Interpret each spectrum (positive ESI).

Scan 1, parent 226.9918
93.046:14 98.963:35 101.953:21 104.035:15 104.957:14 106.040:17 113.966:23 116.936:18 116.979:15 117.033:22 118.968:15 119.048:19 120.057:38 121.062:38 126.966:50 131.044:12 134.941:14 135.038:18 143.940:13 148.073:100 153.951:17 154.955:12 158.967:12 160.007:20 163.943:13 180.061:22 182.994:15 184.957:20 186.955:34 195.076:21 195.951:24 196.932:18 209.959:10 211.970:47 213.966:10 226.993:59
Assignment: Best ion formula, uncertain: C7H8BrN4+. Observed at 94 s.

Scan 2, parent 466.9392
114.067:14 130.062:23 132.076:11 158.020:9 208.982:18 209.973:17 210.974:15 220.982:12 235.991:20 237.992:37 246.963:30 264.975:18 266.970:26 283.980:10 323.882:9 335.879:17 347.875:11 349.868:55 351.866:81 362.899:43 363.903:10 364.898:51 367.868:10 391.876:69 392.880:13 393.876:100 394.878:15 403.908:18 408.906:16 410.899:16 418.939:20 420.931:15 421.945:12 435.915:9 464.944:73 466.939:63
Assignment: Reads as inorganic or metal-containing ion. Observed at 220 s.

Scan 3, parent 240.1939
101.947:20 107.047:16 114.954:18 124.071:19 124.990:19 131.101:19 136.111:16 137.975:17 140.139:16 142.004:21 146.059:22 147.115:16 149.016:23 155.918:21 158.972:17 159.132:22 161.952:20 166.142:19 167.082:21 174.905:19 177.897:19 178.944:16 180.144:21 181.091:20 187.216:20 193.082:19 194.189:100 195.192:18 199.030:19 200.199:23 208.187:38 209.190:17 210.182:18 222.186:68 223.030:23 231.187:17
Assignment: Best ion formula, uncertain: C14H26NO2+. This scan alone may not settle the call. Some main peaks are unassigned, so the spectrum may be mixed. Observed at 244 s.

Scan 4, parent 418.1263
107.048:12[C7H7O+] 108.054:7 121.035:8 161.087:7 161.117:8 163.032:7 189.047:8 211.075:21[C14H11O2+] 222.086:7 223.068:7 224.088:8 230.966:7 233.989:7 238.030:7 238.087:49[C15H12NO2+] 239.060:7 240.092:7 249.140:8 250.081:13 251.094:18 252.096:19 266.031:8 266.081:21[C16H12NO3+] 267.088:100 268.092:25 269.090:7 270.023:9 277.100:6[C22H13+] 282.110:27[C17H16NO3+] 283.113:11 285.087:9[C20H13O2+] 294.933:7 317.127:6 347.088:7[C21H15O5+ loss of C3H5NO] 375.137:7 416.275:6
Assignment: Best ion formula, uncertain: C24H20NO6+. This scan alone may not settle the call. Observed at 257 s.
Possible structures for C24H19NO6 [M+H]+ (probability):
O=C(Cc1ccc(O)cc1)N1C(=O)C(c2ccc(O)cc2)=C(c2ccc(O)cc2)C1O: 0.29
not listed: 0.71

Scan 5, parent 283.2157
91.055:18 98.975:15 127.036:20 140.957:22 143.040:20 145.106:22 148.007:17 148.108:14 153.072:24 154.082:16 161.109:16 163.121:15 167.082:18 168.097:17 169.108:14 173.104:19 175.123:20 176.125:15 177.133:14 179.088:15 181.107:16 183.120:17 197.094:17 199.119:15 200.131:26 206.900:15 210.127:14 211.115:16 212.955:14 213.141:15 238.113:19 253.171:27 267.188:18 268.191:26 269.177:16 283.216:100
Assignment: Ion formula C19H27N2+; adduct and structure open. This scan alone may not settle the call. Some main peaks are unassigned, so the spectrum may be mixed. Observed at 292 s.

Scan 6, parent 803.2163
183.036:25 201.051:11 213.071:11 225.024:12 231.053:8 249.049:7 267.033:42 269.032:13 286.075:10 287.079:8 330.068:9 334.121:8 351.136:9 370.083:16 408.058:8 423.086:100 423.223:9 424.086:46 425.082:96 426.082:12 465.095:57 466.098:20 467.093:22 468.103:12 489.099:9 491.097:9 502.110:8 519.103:23 520.103:8 521.100:13 523.134:8 534.295:7 537.111:9 538.130:9[C21H29ClNO13+] 555.128:22 557.127:14
Assignment: [M+H]+ of C35H44Cl2N2O15; a weak lead is CC(Cl)=CC(Cl)=CC=CC=CC=CC=CC(O)=C1C(=O)C(CC(N)=O)N(C2OCC(O)C(O)C2OC2OCC(OC3OC(C)C(O)C3O)C(O)C2O)C1=O or something close to it. Observed at 331 s.
Possible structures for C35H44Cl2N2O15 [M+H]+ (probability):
CC(Cl)=CC(Cl)=CC=CC=CC=CC=CC(O)=C1C(=O)C(CC(N)=O)N(C2OCC(O)C(O)C2OC2OCC(OC3OC(C)C(O)C3O)C(O)C2O)C1=O: 0.51
not listed: 0.49

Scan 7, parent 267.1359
104.104:18 106.075:19 111.043:24[C6H7O2+] 115.055:71[C9H7+] 128.060:71 129.069:68[C10H9+] 130.082:18 131.049:20[C9H7O+] 131.083:49 141.071:43[C11H9+] 144.054:29 152.065:55 154.076:35 155.086:21[C12H11+] 156.054:19 157.099:29 165.070:93[C13H9+] 166.073:18 167.085:49[C13H11+] 168.095:36 178.077:100 179.058:19 179.082:91 180.089:25 181.061:18 181.098:39 183.113:22 185.061:20[C12H9O2+ loss of C6H10] 191.082:47 192.090:42 193.099:70[C15H13+ loss of C3H6O2] 205.104:23 207.118:49[C16H15+ loss of C2H4O2] 209.129:19 228.117:19 254.119:18
Assignment: Best ion formula, uncertain: C18H19O2+. This scan alone may not settle the call. Observed at 336 s.

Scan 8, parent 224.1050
97.966:10 101.950:9 101.971:11 124.952:8 136.993:10 141.072:10 142.075:8 142.975:7 143.080:9 149.999:10 152.059:11 153.068:13[C12H9+ loss of C3H5NO] 154.067:10 155.067:8 160.991:9 165.068:10[C13H9+ loss of C2H5NO] 167.074:21 168.069:9 172.949:9 173.007:8 176.064:13 176.977:14 177.073:10 179.034:13 179.071:12 180.081:20[C13H10N+ loss of C2H4O] 181.088:21 191.080:10 192.082:8[C14H10N+ loss of CH4O] 193.089:38 193.119:12 194.097:100[C14H12N+ loss of CH2O] 195.101:28 205.083:7 210.055:9 218.926:8
Assignment: Best ion formula, uncertain: C15H14NO+. Observed at 336 s.

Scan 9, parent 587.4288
119.085:26[C9H11+] 120.091:18 123.113:19 147.113:22 159.114:31 160.123:24 161.131:40[C12H17+] 163.149:20[C12H19+] 165.087:18 175.149:31[C13H19+] 179.142:18[C12H19O+] 183.121:29 187.153:21 189.164:30[C14H21+] 189.192:18 191.180:57[C14H23+] 192.182:45 201.165:66[C15H21+] 203.181:22[C15H23+] 205.077:18 215.180:27[C16H23+] 217.149:21 217.197:100[C16H25+] 218.195:48 229.194:22[C17H25+] 231.216:18 243.217:19 245.224:32[C18H29+] 255.211:19[C19H27+] 261.258:21[C19H33+] 381.198:19 396.296:18 407.368:77[C30H47+] 409.369:19 423.314:23 554.404:19
Assignment: Best ion formula, uncertain: C36H59O6+. Observed at 350 s.

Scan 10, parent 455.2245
97.097:8 104.108:33 123.041:8[C5H8NaO2+] 124.046:9 125.000:9 141.050:16 142.042:9 144.096:8 184.054:11 184.077:26 185.033:7 201.129:8[C14H17O+] 204.220:9 211.054:9 222.112:8 223.092:26[C10H16NaO4+] 224.097:8 225.097:7 229.987:10 234.145:16 237.108:100[C11H18NaO4+] 241.103:48 242.141:8 262.918:8 299.262:11 311.176:11 325.202:8[C18H29O5+] 325.288:8 329.086:8[C12H18NaO9+] 337.162:46 338.171:16 341.155:23 345.122:8 375.184:9 385.208:9 455.225:32[precursor]
Assignment: C21H36NaO9+; most likely C21H36O9 as [M+Na]+. No structure assigned. This scan alone may not settle the call. Observed at 351 s.

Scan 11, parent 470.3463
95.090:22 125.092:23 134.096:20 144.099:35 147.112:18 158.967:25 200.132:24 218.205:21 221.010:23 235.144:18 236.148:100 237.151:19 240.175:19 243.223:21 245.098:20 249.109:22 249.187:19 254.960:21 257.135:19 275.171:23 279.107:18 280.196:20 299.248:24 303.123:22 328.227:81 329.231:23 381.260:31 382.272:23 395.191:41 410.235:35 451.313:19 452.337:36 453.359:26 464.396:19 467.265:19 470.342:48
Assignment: Best ion formula, uncertain: C26H48NO6+. Observed at 354 s.

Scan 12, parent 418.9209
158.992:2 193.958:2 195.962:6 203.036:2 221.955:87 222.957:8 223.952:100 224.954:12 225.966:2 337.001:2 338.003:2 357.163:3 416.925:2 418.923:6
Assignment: Reads as inorganic or metal-containing ion. Observed at 360 s.

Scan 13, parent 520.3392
104.108:31[C5H14NO+] 107.051:8 118.923:9 119.085:10[C9H11+] 123.082:10[C8H11O+] 124.998:13[C2H6O4P+] 144.100:10[C7H14NO2+] 146.983:15[C4H4O4P+] 157.098:9 163.147:8[C12H19+] 184.073:100[C5H15NO4P+] 189.165:8[C14H21+] 218.142:8 221.040:9 236.150:41 244.218:9 253.149:8 258.105:9 261.143:9 304.140:10 358.330:11[C21H44NO3+] 358.340:9 397.228:9 402.889:8 403.224:9[C20H36O6P+] 415.291:12 431.273:30[C26H40O3P+ loss of H11NO4] 431.431:8 432.285:12[C22H43NO5P+ loss of C4H8O2] 450.301:8[C22H45NO6P+ loss of C4H6O] 459.239:11 477.291:18[C24H46O7P+ loss of C2H5N] 502.352:13 503.365:15 517.368:13 518.345:8
Assignment: Tentatively the lipid LPC 18:2 (C26H50NO7P, [M+H]+). Observed at 366 s.

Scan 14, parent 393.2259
95.085:25[C7H11+] 107.086:30[C8H11+] 109.101:30[C8H13+] 117.074:21 121.100:29[C9H13+] 123.116:77[C9H15+] 131.085:26[C10H11+] 135.118:43[C10H15+] 137.096:32[C9H13O+] 139.073:26[C8H11O2+] 145.099:22[C11H13+] 149.131:23[C11H17+] 159.115:27[C12H15+] 160.119:26 161.132:23[C12H17+] 163.076:23[C10H11O2+] 169.099:23[C13H13+] 171.113:39 181.119:24 185.131:26[C14H17+] 186.139:23 191.106:52[C12H15O2+] 199.149:31[C15H19+] 201.131:25 203.105:33[C13H15O2+] 203.177:22[C15H23+] 205.084:22[C12H13O3+] 205.118:28 219.135:29 231.211:44[C17H27+] 241.196:100[C18H25+] 251.178:36[C19H23+] 259.207:36[C18H27O+] 269.189:46[C19H25O+] 287.197:49[C19H27O2+] 297.186:31[C20H25O2+ loss of C2H8O4]
Assignment: Best ion formula, uncertain: C22H33O6+. Observed at 375 s.

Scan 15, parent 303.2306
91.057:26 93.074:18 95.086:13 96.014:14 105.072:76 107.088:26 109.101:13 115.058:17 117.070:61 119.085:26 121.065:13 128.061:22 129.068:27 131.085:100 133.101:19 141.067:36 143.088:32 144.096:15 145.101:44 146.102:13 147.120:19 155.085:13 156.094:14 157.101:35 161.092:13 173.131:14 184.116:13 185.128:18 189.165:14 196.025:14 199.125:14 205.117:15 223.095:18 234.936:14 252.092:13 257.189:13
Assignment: Ion formula C20H31O2+; adduct and structure open. Some main peaks are unassigned, so the spectrum may be mixed. Observed at 399 s.

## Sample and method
Species named by the depositors: Scleractinia
Mass spectrometer: maXis
Preparation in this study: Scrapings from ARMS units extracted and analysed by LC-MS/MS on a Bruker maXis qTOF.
Method: maXis qTOF LC-MS
Setting: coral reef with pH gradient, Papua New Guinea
Material: ARMS unit scrapings
Title: Papua New Guinea pH gradient ARMS
Repository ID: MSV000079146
